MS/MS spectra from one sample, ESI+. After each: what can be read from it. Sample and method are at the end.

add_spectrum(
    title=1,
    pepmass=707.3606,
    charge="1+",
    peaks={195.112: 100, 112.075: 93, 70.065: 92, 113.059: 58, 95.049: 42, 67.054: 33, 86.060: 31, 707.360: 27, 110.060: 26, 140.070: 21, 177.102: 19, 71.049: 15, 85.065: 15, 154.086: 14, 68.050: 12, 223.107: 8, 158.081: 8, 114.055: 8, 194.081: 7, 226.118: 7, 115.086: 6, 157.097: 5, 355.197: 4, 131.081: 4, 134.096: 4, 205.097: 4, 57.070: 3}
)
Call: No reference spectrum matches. Formula: undetermined. Small ions: 158.081 C7H12NO3+, 157.097 C7H13N2O2+, 154.086 C8H12NO2+, 140.070 C7H10NO2+, 115.086 C5H11N2O+, 114.055 C5H8NO2+, 113.059 C6H9O2+, 112.075 C6H10NO+, 110.060 C6H8NO+, 95.049 C6H7O+, 86.060 C4H8NO+, 85.065 C5H9O+, 71.049 C4H7O+, 70.065 C4H8N+, 68.050 C4H6N+, 67.054 C5H7+. Elutes at 202 s.

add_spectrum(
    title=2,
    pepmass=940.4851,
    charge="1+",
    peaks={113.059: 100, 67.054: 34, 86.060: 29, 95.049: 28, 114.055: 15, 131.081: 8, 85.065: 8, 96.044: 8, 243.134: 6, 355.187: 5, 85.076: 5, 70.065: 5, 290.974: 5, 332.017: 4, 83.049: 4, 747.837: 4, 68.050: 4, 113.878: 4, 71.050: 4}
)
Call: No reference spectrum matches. Formula: undetermined. Small ions: 131.081 C5H11N2O2+, 114.055 C5H8NO2+, 113.059 C6H9O2+, 96.044 C5H6NO+, 95.049 C6H7O+, 86.060 C4H8NO+, 85.076 C4H9N2+, 85.065 C5H9O+, 67.054 C5H7+. Elutes at 214 s.

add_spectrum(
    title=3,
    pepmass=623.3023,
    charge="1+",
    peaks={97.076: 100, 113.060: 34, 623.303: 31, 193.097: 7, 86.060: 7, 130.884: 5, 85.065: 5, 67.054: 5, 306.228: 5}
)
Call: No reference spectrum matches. Formula: undetermined. Small ions: 113.060 C6H9O2+, 97.076 C5H9N2+, 86.060 C4H8NO+. Elutes at 211 s.

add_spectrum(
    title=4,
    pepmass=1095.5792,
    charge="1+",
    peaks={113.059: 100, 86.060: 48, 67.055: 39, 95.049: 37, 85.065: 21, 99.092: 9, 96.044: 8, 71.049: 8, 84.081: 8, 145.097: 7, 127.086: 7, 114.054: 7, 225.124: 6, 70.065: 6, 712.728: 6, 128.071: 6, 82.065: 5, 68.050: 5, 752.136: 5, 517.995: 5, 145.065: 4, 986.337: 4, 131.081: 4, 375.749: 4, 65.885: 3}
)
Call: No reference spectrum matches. Formula: undetermined. Small ions: 145.097 C6H13N2O2+, 128.071 C6H10NO2+, 127.086 C6H11N2O+, 114.054 C5H8NO2+, 113.059 C6H9O2+, 99.092 C5H11N2+, 96.044 C5H6NO+, 95.049 C6H7O+, 86.060 C4H8NO+, 85.065 C5H9O+, 84.081 C5H10N+, 82.065 C5H8N+, 71.049 C4H7O+, 70.065 C4H8N+, 68.050 C4H6N+, 67.055 C5H7+. Elutes at 215 s.

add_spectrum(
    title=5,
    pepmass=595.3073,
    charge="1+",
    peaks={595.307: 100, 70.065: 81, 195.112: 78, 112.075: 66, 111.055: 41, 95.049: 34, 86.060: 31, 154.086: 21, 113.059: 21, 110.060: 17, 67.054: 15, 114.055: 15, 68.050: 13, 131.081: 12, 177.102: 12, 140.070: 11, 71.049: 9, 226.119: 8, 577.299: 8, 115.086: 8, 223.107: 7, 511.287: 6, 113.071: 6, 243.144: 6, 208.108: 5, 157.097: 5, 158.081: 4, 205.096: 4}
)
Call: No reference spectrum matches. Ranked ion formulas (unconfirmed): C26H47N2O13+, score 0.32; C27H43N6O9+, score 0.14. Small ions: 158.081 C7H12NO3+, 157.097 C7H13N2O2+, 154.086 C8H12NO2+, 140.070 C7H10NO2+, 131.081 C5H11N2O2+, 115.086 C5H11N2O+, 114.055 C5H8NO2+, 113.071 C5H9N2O+, 113.059 C6H9O2+, 112.075 C6H10NO+, 111.055 C5H7N2O+, 110.060 C6H8NO+, 95.049 C6H7O+, 86.060 C4H8NO+, 71.049 C4H7O+, 70.065 C4H8N+, 68.050 C4H6N+, 67.054 C5H7+. Elutes at 204 s.

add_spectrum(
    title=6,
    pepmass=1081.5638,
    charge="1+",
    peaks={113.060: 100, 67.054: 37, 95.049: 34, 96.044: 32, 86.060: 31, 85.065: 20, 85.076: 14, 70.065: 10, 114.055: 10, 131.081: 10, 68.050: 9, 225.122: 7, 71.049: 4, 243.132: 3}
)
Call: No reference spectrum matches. Formula: undetermined. Small ions: 131.081 C5H11N2O2+, 114.055 C5H8NO2+, 113.060 C6H9O2+, 96.044 C5H6NO+, 95.049 C6H7O+, 86.060 C4H8NO+, 85.076 C4H9N2+, 85.065 C5H9O+, 70.065 C4H8N+, 68.050 C4H6N+, 67.054 C5H7+. Elutes at 212 s.

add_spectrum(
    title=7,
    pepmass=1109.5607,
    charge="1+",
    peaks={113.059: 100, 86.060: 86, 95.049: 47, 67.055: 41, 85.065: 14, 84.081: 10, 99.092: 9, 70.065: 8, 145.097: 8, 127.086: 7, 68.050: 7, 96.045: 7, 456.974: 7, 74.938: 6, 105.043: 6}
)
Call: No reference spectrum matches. Formula: undetermined. Small ions: 145.097 C6H13N2O2+, 113.059 C6H9O2+, 99.092 C5H11N2+, 96.045 C5H6NO+, 95.049 C6H7O+, 86.060 C4H8NO+, 85.065 C5H9O+, 84.081 C5H10N+, 70.065 C4H8N+, 68.050 C4H6N+, 67.055 C5H7+. Elutes at 217 s.

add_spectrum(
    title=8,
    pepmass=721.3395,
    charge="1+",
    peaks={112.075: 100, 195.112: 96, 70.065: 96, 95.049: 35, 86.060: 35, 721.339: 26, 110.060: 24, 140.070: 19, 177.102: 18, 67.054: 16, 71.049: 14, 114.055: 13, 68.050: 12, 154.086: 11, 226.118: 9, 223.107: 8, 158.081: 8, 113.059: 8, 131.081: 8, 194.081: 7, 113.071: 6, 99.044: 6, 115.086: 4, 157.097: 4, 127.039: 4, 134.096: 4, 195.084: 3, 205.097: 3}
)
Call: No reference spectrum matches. Formula: undetermined. Small ions: 158.081 C7H12NO3+, 154.086 C8H12NO2+, 140.070 C7H10NO2+, 131.081 C5H11N2O2+, 114.055 C5H8NO2+, 113.071 C5H9N2O+, 113.059 C6H9O2+, 112.075 C6H10NO+, 110.060 C6H8NO+, 99.044 C5H7O2+, 95.049 C6H7O+, 86.060 C4H8NO+, 71.049 C4H7O+, 70.065 C4H8N+, 68.050 C4H6N+, 67.054 C5H7+. Elutes at 207 s.

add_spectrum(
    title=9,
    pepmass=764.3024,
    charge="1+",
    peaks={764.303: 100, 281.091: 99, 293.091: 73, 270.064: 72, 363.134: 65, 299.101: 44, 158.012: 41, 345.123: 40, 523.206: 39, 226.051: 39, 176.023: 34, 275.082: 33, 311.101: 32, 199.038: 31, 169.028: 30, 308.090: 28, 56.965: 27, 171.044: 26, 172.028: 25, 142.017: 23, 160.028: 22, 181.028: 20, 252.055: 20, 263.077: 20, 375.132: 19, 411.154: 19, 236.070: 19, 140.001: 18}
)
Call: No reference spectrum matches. Formula: undetermined. Elutes at 214 s.

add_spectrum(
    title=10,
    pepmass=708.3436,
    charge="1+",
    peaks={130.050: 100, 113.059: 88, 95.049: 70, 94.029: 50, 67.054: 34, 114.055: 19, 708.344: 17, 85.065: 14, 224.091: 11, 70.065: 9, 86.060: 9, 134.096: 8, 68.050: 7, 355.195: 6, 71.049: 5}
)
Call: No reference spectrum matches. Ranked ion formulas (unconfirmed): C32H54NO16+, score 0.58. If C32H54NO16+: main product ions: 355.195 C15H31O9+, 224.091 C11H14NO4+, 113.059 C6H9O2+, 95.049 C6H7O+, 85.065 C5H9O+, 71.049 C4H7O+, 67.054 C5H7+. Elutes at 215 s.

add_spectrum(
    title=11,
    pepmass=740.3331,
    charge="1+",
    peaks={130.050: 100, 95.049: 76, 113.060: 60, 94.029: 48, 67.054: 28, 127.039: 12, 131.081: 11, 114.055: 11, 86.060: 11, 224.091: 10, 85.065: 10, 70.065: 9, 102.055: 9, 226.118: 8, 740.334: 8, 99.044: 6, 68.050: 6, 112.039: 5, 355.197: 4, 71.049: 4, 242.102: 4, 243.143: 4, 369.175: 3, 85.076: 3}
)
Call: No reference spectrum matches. Ranked ion formulas (unconfirmed): C32H54NO18+, score 0.73. If C32H54NO18+: assigned ions: 355.197 C15H31O9+, 224.091 C11H14NO4+, 130.050 C5H8NO3+, 127.039 C6H7O3+, 114.055 C5H8NO2+, 113.060 C6H9O2+, 112.039 C5H6NO2+, 102.055 C4H8NO2+, 99.044 C5H7O2+, 95.049 C6H7O+, 94.029 C5H4NO+, 86.060 C4H8NO+, 85.065 C5H9O+, 71.049 C4H7O+, 70.065 C4H8N+, 68.050 C4H6N+, 67.054 C5H7+. Elutes at 216 s.

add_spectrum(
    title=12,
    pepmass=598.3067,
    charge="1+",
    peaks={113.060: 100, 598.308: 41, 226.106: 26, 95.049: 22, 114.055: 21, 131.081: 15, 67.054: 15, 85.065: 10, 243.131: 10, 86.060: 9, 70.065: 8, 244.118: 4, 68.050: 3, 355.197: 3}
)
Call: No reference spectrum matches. Formula: undetermined. Small ions: 131.081 C5H11N2O2+, 114.055 C5H8NO2+, 113.060 C6H9O2+, 95.049 C6H7O+, 86.060 C4H8NO+, 85.065 C5H9O+, 70.065 C4H8N+, 67.054 C5H7+. Elutes at 216 s.

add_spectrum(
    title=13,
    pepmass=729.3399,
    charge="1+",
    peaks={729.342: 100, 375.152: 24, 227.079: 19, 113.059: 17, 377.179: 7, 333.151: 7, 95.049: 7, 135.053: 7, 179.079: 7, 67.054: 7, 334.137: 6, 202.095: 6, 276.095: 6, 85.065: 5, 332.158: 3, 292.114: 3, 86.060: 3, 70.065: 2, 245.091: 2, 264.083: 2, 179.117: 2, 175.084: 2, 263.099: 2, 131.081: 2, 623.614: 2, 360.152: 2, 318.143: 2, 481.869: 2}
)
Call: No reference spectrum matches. Ranked ion formulas (unconfirmed): C38H53N2O10S+, score 0.18. Small ions: 131.081 C5H11N2O2+, 113.059 C6H9O2+, 95.049 C6H7O+, 86.060 C4H8NO+, 85.065 C5H9O+, 70.065 C4H8N+, 67.054 C5H7+. Elutes at 203 s.

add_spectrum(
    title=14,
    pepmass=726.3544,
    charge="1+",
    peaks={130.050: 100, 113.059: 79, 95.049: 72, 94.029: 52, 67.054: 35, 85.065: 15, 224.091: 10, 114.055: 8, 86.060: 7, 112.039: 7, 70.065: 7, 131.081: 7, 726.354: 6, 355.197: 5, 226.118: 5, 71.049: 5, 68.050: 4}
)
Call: Tentative composition C33H52N5O13+. Elutes at 212 s.
Assigned peaks: 726.354: C33H52N5O13+ precursor | 355.197: C16H27N4O5+ | 226.118: C10H16N3O3+ | 224.091: C11H14NO4+ | 131.081: C5H11N2O2+ | 130.050: C5H8NO3+ | 114.055: C5H8NO2+ | 113.059: C6H9O2+ | 112.039: C5H6NO2+ | 95.049: C6H7O+ | 94.029: C5H4NO+ | 86.060: C4H8NO+ | 85.065: C5H9O+ | 71.049: C4H7O+ | 70.065: C4H8N+ | 67.054: C5H7+

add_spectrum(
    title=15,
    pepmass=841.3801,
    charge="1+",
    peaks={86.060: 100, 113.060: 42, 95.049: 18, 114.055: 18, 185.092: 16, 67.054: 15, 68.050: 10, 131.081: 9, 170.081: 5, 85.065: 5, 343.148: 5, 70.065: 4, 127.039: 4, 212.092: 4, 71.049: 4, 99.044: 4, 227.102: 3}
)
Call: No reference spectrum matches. Formula: undetermined. Small ions: 170.081 C8H12NO3+, 131.081 C5H11N2O2+, 114.055 C5H8NO2+, 113.060 C6H9O2+, 95.049 C6H7O+, 86.060 C4H8NO+, 85.065 C5H9O+, 68.050 C4H6N+, 67.054 C5H7+. Elutes at 199 s.

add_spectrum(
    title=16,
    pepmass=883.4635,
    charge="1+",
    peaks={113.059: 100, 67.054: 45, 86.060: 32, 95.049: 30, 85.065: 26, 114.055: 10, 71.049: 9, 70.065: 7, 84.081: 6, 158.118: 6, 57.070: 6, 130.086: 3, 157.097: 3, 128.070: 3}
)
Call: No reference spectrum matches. Formula: undetermined. Small ions: 158.118 C8H16NO2+, 114.055 C5H8NO2+, 113.059 C6H9O2+, 95.049 C6H7O+, 86.060 C4H8NO+, 85.065 C5H9O+, 84.081 C5H10N+, 71.049 C4H7O+, 70.065 C4H8N+, 67.054 C5H7+, 57.070 C4H9+. Elutes at 208 s.

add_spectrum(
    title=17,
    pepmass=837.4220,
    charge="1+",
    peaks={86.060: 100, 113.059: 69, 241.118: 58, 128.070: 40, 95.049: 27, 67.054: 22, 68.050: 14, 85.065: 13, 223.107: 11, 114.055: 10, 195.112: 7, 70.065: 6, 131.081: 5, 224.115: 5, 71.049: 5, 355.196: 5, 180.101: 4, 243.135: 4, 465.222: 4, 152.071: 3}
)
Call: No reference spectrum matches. Formula: undetermined. Small ions: 131.081 C5H11N2O2+, 128.070 C6H10NO2+, 114.055 C5H8NO2+, 113.059 C6H9O2+, 95.049 C6H7O+, 86.060 C4H8NO+, 85.065 C5H9O+, 70.065 C4H8N+, 68.050 C4H6N+, 67.054 C5H7+. Elutes at 213 s.

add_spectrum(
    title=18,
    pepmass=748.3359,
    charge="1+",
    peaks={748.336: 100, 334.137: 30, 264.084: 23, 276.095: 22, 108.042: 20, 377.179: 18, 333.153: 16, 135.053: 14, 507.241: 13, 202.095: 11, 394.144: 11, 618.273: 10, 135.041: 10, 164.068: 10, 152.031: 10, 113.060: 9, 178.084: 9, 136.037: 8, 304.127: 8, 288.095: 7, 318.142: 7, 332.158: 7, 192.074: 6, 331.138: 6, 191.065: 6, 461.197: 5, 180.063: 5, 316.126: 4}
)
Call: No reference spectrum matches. Formula: undetermined. Small ions: 113.060 C6H9O2+. Elutes at 212 s.

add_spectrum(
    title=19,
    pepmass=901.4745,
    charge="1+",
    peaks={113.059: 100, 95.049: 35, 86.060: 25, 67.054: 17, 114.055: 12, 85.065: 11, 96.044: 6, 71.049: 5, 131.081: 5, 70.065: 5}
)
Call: Tentative composition C45H73O18+. Elutes at 204 s.
Assigned peaks: 113.059: C6H9O2+ | 95.049: C6H7O+ | 85.065: C5H9O+ | 71.049: C4H7O+ | 67.054: C5H7+

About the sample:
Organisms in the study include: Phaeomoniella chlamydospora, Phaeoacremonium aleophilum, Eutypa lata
Instrument: Q Exactive
Study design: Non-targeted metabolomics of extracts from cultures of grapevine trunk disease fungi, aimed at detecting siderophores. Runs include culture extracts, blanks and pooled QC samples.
Material: fungal culture extract
Project: Fungal Siderophores
